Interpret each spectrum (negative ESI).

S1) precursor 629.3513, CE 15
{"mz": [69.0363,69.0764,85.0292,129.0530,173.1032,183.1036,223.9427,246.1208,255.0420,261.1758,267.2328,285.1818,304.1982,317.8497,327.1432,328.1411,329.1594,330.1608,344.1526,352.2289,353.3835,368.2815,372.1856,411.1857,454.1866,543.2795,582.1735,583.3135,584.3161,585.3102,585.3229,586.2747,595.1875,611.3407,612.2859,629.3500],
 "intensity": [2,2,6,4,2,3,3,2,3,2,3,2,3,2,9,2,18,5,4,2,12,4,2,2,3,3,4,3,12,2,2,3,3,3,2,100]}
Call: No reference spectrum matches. No confident formula. Neutral losses: H2O to 611.3407, C2H6O to 583.3135. It comes off at 6.7 min.

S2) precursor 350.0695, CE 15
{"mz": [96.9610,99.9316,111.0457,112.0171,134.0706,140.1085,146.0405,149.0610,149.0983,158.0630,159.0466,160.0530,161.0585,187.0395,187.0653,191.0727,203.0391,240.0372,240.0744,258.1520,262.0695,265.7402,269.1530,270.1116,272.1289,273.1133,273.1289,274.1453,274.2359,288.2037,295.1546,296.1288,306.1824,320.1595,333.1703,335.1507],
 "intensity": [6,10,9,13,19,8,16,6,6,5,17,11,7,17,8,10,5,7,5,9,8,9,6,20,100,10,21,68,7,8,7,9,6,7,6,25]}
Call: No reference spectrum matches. No confident formula. Neutral losses: SO3 to 270.1116. It comes off at 6.9 min.

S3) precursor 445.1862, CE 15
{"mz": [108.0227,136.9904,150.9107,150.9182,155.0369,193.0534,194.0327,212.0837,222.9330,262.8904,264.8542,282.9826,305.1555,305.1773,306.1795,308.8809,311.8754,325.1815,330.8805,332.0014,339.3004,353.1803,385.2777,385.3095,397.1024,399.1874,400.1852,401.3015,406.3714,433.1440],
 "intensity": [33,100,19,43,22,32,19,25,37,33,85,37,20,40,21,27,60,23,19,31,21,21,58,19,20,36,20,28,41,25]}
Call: Tentative composition C24H29O8-. Some main peaks are unassigned, so the spectrum may be mixed. It comes off at 9.3 min.

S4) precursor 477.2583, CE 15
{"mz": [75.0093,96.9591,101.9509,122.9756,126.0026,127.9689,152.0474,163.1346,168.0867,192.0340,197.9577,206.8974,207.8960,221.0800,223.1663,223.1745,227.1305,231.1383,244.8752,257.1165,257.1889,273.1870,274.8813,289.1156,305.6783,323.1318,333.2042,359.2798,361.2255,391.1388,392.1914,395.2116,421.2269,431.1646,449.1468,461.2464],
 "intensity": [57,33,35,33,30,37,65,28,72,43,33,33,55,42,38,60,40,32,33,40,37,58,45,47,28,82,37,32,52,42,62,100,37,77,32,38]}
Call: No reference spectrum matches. No confident formula. It comes off at 7.6 min.

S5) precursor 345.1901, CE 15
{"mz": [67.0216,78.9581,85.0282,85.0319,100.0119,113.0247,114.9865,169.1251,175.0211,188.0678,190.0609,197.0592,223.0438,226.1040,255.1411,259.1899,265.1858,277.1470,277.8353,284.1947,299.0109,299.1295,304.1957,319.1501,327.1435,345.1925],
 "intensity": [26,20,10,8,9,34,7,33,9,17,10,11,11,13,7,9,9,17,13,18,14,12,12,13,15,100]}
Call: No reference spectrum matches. No confident formula. Neutral losses: C3H2O3 to 259.1899. It comes off at 7.4 min.

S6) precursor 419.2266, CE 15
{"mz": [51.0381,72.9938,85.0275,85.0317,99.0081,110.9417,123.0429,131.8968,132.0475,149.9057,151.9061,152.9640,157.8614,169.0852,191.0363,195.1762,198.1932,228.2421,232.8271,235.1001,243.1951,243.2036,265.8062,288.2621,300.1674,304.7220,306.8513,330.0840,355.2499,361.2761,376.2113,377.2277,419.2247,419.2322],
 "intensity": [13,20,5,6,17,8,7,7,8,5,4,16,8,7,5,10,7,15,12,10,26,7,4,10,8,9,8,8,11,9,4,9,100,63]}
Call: The ion is C20H35O9-. A better scan would help confirm this. It comes off at 7.5 min.

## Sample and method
Instrument: Waters SYNAPT G2-S
